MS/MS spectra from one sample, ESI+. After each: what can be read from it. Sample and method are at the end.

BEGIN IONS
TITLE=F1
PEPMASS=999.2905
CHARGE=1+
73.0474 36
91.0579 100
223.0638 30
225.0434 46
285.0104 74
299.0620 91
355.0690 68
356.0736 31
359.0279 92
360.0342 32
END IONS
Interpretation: Likely siloxane background ion. Estimated probability 0.95. Retention 33.4 min. Collision energy 30.

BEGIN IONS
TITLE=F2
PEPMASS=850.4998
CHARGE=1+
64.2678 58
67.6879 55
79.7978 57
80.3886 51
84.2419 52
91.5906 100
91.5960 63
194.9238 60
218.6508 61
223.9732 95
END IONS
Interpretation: Tentative composition C44H78KNO10P+. Another ion of the same compound would help confirm this. Some main peaks are unassigned, so the spectrum may be mixed. Retention 33.5 min. Collision energy 30.

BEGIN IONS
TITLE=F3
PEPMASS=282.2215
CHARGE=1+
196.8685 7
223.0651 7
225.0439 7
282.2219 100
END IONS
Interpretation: Likely siloxane background ion. Estimated probability 0.95. Retention 33.6 min. Collision energy 30.

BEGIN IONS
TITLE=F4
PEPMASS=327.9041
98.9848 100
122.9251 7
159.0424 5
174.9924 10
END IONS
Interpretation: Likely inorganic or metal-containing ion. Estimated probability 0.80. Retention 33.6 min. Collision energy 30.

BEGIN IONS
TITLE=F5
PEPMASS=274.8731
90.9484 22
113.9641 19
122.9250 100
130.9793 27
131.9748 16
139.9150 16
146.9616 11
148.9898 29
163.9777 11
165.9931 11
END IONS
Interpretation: Likely inorganic or metal-containing ion. Estimated probability 0.80. The spectrum may be mixed. Retention 33.7 min. Collision energy 30.

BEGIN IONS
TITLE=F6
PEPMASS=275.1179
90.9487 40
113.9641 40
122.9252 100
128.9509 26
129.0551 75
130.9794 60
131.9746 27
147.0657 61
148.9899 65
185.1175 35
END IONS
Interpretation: Reads as iron adduct ion (FeC12H24N2Na+). Estimated probability 0.88. The spectrum may be mixed. Retention 33.7 min. Collision energy 30.

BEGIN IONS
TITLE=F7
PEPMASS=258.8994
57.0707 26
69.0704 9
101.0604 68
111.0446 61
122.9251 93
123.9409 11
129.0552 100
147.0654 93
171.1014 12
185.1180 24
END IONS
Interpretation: Unassigned. The spectrum may be mixed. Retention 33.8 min. Collision energy 30.

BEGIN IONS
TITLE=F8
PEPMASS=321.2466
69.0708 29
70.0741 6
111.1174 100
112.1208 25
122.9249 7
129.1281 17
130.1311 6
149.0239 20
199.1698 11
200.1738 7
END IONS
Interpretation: C16H34NO5+; most likely C16H30O5 as [M+NH4]+. No structure assigned. What was isolated is the M+1 isotope of that ion. Estimated probability 0.89. The spectrum may be mixed. Retention 33.8 min. Collision energy 30.

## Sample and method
Source given for the study: Reticulitermes speratus
Acquired on: Q Exactive
This injection: tissue: King food; isolate: KF_MT548; organism: Reticulitermes speratus
Accession: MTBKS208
